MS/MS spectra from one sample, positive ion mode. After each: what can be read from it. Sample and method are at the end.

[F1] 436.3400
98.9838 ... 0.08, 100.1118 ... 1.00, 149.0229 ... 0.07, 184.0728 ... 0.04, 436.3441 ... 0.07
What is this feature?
Tentative composition C26H46NO4+. This ion alone may not settle the call. Confidence 0.58. tR 62.6 min.
Annotated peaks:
- 149.0229 C8H5O3+
- 436.3441 C26H46NO4+ (precursor)

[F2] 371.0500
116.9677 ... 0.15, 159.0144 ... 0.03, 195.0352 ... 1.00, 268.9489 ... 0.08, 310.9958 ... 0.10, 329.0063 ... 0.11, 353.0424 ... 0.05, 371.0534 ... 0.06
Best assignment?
Ranked ion formulas (unconfirmed): C15H16FN2O4S2+ (score 0.36, explains 84%). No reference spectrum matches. tR 62.6 min.

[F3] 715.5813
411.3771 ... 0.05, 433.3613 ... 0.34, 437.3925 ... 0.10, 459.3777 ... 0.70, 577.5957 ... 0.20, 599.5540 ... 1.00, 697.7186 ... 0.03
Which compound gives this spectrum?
The ion is C43H80NaO6+. A better scan would help confirm this. tR 65.0 min.

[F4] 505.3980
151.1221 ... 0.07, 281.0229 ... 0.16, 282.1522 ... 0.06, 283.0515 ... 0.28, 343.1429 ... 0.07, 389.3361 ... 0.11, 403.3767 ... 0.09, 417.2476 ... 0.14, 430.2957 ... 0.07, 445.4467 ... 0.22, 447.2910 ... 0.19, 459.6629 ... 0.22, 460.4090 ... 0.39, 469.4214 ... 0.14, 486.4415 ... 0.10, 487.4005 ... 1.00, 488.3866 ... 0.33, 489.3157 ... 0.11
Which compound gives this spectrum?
Precursor loses HCl to 469.4214. Low-mass fragments fit 151.1221 C9H15N2+. No formula scored well. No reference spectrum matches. tR 65.1 min.

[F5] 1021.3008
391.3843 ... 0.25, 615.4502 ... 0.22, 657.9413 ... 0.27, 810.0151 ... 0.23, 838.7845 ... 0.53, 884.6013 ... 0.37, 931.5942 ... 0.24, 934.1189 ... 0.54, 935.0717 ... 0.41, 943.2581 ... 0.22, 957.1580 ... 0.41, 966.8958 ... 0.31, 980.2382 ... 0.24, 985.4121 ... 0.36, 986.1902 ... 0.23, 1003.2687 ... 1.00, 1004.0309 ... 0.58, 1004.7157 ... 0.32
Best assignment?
Precursor loses C6H6 to 943.2581. No formula scored well. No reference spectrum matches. tR 66.4 min.

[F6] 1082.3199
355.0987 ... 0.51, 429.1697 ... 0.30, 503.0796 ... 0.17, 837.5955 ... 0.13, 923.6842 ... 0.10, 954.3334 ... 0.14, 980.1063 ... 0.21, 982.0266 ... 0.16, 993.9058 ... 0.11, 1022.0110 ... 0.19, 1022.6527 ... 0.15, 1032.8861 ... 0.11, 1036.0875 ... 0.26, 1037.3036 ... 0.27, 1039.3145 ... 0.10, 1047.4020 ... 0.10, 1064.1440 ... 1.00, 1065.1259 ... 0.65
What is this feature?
Precursor loses HNCO to 1039.3145, CH3NO to 1037.3036. No formula scored well. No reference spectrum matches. tR 67.4 min.

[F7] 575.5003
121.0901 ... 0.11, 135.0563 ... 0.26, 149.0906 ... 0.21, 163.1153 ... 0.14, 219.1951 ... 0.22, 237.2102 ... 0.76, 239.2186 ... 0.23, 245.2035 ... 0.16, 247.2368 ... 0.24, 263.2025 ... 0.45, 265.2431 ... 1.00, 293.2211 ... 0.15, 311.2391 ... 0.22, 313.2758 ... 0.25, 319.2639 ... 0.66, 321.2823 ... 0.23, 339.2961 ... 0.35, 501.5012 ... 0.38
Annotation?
Tentative composition C37H67O4+. tR 68.9 min.

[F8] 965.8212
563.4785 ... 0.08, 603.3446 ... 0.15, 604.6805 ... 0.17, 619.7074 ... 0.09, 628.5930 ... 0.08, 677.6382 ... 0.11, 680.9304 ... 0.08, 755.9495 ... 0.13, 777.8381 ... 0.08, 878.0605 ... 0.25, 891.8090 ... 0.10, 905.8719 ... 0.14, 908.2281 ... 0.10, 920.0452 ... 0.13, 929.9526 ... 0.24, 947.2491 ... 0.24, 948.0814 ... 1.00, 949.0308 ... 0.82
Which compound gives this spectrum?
Tentative composition C61H109N2O6+. This ion alone may not settle the call. tR 69.7 min.

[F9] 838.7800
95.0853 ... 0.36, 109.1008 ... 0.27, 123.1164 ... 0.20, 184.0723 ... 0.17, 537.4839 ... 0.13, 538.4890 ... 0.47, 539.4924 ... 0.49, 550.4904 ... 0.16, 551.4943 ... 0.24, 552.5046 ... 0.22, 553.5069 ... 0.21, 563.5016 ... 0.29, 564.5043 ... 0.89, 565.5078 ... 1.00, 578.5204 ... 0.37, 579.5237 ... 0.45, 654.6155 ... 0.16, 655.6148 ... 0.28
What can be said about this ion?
Low-mass fragments fit 123.1164 C9H15+, 109.1008 C8H13+, 95.0853 C7H11+. No formula scored well. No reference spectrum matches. tR 70.2 min.

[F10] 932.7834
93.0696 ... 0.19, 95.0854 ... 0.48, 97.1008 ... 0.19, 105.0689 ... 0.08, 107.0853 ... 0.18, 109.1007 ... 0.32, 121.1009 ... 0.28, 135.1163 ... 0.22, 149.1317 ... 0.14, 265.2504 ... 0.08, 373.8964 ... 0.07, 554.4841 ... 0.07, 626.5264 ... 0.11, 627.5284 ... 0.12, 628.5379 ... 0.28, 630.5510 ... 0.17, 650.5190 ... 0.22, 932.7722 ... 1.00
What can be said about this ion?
Low-mass fragments fit 149.1317 C11H17+, 135.1163 C10H15+, 121.1009 C9H13+, 109.1007 C8H13+, 107.0853 C8H11+, 105.0689 C8H9+, 97.1008 C7H13+, 95.0854 C7H11+, 93.0696 C7H9+. No formula scored well. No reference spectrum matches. tR 70.2 min.

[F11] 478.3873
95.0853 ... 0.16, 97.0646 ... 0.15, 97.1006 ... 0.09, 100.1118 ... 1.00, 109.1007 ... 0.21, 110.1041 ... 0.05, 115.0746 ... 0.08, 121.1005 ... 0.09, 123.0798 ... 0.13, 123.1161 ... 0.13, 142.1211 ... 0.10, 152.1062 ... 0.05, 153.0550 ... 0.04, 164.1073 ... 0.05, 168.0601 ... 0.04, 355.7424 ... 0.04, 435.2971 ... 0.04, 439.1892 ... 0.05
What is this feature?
Ranked ion formulas (unconfirmed): C29H52NO4+ (score 0.81, explains 67%). The first would be C29H51NO4 as [M+H]+. Assuming C29H52NO4+: assigned ions: 164.1073 C10H14NO+, 153.0550 C8H9O3+, 152.1062 C9H14NO+, 123.1161 C9H15+, 123.0798 C8H11O+, 121.1005 C9H13+, 115.0746 C6H11O2+, 109.1007 C8H13+, 100.1118 C6H14N+, 97.1006 C7H13+, 97.0646 C6H9O+, 95.0853 C7H11+. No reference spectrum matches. tR 73.5 min.

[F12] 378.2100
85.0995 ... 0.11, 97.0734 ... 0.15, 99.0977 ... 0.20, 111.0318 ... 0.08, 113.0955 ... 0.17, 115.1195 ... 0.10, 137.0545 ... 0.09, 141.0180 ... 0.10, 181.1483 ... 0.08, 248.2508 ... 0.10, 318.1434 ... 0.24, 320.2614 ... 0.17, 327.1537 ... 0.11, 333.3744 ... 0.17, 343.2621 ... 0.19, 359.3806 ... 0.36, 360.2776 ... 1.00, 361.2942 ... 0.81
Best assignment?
Low-mass fragments fit 141.0180 C6H5O4+, 113.0955 C7H13O+. No formula scored well. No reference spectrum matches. tR 75.3 min.

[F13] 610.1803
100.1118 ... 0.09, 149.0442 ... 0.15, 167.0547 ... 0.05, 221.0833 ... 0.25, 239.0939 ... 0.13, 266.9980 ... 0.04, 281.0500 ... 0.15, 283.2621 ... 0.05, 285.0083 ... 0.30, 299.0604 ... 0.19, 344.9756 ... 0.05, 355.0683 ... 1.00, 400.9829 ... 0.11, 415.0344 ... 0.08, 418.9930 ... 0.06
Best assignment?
Low-mass fragments fit 149.0442 C5H9O5+, 100.1118 C6H14N+. No formula scored well. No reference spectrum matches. tR 75.6 min.

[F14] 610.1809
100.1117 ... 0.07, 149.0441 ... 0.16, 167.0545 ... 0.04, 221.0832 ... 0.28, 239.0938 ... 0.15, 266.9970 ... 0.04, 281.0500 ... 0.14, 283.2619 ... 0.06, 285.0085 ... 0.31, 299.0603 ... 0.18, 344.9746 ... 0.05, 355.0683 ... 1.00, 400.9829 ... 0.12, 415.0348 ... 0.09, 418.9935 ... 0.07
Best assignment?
Low-mass fragments fit 149.0441 C5H9O5+, 100.1117 C6H14N+. No formula scored well. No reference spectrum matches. tR 76.6 min.

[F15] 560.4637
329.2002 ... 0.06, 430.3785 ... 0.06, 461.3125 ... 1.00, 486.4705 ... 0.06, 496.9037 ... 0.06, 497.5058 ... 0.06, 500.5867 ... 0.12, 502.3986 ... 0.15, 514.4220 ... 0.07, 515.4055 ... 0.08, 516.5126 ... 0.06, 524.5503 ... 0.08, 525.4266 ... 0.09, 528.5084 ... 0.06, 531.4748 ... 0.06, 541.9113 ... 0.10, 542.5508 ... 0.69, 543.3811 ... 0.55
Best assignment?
Tentative composition C35H62NO4+. A better scan would help confirm this. Some main peaks are unassigned, so the spectrum may be mixed. tR 77.3 min.

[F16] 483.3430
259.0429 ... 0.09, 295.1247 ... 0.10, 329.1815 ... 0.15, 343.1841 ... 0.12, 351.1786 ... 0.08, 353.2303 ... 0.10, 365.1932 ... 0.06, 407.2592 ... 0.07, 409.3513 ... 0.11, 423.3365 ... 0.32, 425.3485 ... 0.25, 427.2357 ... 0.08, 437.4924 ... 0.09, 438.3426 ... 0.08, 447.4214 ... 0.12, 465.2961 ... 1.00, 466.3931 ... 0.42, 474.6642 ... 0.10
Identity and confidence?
Tentative composition C29H48NaO4+. This ion alone may not settle the call. tR 77.7 min.

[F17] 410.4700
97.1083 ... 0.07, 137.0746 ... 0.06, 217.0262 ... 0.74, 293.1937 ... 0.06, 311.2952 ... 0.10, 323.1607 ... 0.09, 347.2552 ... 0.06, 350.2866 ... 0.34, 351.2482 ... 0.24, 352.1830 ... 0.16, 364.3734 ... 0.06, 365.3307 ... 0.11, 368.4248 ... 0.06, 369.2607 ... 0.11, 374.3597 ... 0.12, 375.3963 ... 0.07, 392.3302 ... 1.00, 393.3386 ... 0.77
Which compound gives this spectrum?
Tentative composition C28H60N+. Some main peaks are unassigned, so the spectrum may be mixed. tR 78.9 min.

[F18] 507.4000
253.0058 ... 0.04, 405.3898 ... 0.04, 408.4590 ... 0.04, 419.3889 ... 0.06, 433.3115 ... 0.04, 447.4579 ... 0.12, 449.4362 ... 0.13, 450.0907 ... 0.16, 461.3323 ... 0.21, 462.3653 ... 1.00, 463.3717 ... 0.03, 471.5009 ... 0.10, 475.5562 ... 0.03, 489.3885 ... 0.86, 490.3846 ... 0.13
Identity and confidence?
Ranked ion formulas (unconfirmed): C26H55N2O7+ (score 0.22, explains 40%). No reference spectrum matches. tR 79.2 min.

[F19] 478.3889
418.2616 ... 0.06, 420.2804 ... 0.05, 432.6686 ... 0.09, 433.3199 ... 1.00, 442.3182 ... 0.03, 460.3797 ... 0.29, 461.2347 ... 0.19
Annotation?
Precursor loses H2O to 460.3797. Ranked ion formulas (unconfirmed): C26H56NO4S+ (score 0.09, explains 38%). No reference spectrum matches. tR 82.6 min.

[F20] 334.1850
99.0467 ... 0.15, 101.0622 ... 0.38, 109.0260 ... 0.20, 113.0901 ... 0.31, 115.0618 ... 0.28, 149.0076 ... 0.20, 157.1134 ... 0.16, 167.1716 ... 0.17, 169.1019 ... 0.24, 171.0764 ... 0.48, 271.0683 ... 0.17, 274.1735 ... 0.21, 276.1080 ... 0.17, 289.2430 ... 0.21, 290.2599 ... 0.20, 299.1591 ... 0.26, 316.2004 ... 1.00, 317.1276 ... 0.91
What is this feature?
No formula scored well. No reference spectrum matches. tR 89.9 min.

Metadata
Source: Mus musculus
MS platform: LTQ Orbitrap Velos
Material: lung
Treatment: mock infection (PBS)
Method: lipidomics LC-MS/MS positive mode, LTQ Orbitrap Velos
Time: 4 days
Project: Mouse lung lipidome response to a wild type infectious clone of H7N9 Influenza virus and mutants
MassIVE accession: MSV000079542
